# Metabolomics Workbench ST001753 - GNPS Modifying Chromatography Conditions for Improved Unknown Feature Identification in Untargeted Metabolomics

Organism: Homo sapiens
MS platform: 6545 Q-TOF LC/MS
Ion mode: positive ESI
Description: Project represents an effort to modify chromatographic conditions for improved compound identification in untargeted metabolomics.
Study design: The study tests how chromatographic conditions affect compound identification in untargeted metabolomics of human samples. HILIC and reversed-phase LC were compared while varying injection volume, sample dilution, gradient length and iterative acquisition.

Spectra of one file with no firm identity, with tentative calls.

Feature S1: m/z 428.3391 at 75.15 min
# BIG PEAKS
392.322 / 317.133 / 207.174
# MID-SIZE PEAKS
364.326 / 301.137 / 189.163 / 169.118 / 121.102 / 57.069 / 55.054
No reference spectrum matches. No confident formula. Fragments with one fitting formula: 121.102 C9H13+, 55.054 C4H7+.

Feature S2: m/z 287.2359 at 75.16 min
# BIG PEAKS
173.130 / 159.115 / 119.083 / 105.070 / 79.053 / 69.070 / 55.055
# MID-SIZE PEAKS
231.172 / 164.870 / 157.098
The ion is C20H31O+. Some main peaks are unassigned, so the spectrum may be mixed.

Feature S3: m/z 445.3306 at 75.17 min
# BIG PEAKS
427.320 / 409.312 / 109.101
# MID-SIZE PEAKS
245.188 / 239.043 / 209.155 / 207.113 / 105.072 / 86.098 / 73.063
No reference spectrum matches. No confident formula. Losses from the precursor: H2O to 427.320. Fragments with one fitting formula: 109.101 C8H13+.

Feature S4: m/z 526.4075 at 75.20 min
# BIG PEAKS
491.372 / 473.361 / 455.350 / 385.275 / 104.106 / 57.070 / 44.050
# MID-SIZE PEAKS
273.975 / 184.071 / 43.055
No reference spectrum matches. No confident formula. Losses from the precursor: H2O + NH3 to 491.372. Fragments with one fitting formula: 104.106 C5H14NO+, 57.070 C4H9+, 43.055 C3H7+.

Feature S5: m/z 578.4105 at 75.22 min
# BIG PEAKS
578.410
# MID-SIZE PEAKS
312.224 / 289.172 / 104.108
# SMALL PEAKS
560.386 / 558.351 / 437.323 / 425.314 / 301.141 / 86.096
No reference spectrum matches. No confident formula. Fragments with one fitting formula: 86.096 C5H12N+.

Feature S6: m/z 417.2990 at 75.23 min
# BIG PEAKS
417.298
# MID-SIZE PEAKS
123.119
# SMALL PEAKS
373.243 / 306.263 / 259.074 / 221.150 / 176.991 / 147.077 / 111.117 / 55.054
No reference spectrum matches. No confident formula. Fragments with one fitting formula: 111.117 C8H15+, 55.054 C4H7+.

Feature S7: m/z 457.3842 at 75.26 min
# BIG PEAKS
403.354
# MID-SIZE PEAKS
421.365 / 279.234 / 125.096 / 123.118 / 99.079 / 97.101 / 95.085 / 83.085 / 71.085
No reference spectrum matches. No confident formula. Losses from the precursor: 2 H2O to 421.365, 3 H2O to 403.354. Fragments with one fitting formula: 125.096 C8H13O+, 97.101 C7H13+, 95.085 C7H11+, 83.085 C6H11+, 71.085 C5H11+.

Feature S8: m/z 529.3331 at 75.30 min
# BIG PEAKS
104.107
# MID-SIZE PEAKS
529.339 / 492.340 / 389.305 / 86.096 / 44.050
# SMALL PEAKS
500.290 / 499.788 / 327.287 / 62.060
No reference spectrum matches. No confident formula. Fragments with one fitting formula: 104.107 C5H14NO+, 86.096 C5H12N+, 62.060 C2H8NO+, 44.050 C2H6N+.

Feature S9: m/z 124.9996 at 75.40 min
# BIG PEAKS
98.984 [H4O4P+] / 45.034 [C2H5O+]
# MID-SIZE PEAKS
125.002 / 106.918 / 80.973 [H2O3P+] / 62.964
# SMALL PEAKS
83.929 / 77.038 / 65.939 / 55.054
Best ion formula, uncertain: C2H6O4P+. This spectrum alone may not be enough to confirm it. Confidence 0.83.
Ranked candidates: O=P1(O)OCCO1 as [M+H]+ (28%); 2-Hydroxyethyl phosphate, O=P(O)(O)OCCO as [M+H-H2O]+ (6%); other (66%)

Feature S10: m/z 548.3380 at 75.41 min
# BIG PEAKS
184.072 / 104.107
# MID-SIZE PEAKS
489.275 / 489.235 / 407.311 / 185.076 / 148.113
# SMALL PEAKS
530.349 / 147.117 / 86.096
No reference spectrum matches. No confident formula. Fragments with one fitting formula: 147.117 C11H15+, 104.107 C5H14NO+, 86.096 C5H12N+.

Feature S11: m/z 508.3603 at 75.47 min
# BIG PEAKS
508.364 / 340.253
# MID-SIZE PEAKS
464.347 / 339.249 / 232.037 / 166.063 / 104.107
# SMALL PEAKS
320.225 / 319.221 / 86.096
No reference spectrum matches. No confident formula. Fragments with one fitting formula: 104.107 C5H14NO+, 86.096 C5H12N+.

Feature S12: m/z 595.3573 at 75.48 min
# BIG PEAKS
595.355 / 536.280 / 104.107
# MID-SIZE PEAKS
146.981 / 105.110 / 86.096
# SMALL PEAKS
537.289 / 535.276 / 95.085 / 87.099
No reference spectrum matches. No confident formula. Fragments with one fitting formula: 104.107 C5H14NO+, 86.096 C5H12N+.

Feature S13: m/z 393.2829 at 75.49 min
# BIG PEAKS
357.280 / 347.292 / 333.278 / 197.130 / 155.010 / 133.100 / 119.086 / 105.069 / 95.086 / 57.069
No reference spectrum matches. No confident formula. Fragments with one fitting formula: 133.100 C10H13+, 119.086 C9H11+, 95.086 C7H11+, 57.069 C4H9+.

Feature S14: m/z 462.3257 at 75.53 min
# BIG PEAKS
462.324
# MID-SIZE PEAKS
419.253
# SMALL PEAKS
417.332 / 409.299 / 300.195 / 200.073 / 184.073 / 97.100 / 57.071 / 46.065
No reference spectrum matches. No confident formula. Fragments with one fitting formula: 46.065 C2H8N+.

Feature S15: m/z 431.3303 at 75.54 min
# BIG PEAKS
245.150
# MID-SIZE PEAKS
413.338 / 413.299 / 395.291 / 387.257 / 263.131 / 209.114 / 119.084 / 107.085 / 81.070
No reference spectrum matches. No confident formula. Fragments with one fitting formula: 107.085 C8H11+, 81.070 C6H9+.
